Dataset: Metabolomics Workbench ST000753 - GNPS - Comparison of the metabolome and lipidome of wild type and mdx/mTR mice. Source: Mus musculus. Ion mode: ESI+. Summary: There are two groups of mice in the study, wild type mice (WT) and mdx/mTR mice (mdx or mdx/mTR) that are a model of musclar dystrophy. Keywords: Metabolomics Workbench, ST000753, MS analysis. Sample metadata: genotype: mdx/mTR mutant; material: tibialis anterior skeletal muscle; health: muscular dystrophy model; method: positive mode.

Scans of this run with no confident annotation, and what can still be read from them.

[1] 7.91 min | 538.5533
# >50%
538.5528 [C35H72NO2+ precursor]
# 15-50%
254.2836 [C17H36N+], 520.5391, 521.5302 [C35H69O2+ (NH3 lost)]
# <15%
83.0859 [C6H11+], 95.0839, 141.1271, 227.2036, 251.2050, 264.2715, 267.2673 [C18H35O+], 272.2947 [C17H38NO+], 282.2756, 282.2887, 283.2789, 284.2954 [C18H38NO+], 299.3033, 471.4716, 489.4735, 503.4720, 521.1382, 521.4901
Call: Tentative composition C35H72NO2+. (p = 0.84)

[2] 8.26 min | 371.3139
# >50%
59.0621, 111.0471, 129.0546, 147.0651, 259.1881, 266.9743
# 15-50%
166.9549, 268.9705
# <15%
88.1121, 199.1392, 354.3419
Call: C22H43O4+; most likely C22H42O4 as [M+H]+. No structure assigned.

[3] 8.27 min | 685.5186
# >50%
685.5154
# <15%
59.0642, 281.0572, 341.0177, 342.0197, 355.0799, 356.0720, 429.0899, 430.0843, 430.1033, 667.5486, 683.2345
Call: Tentative composition C41H74KO5+. Another ion of the same compound would help confirm this.
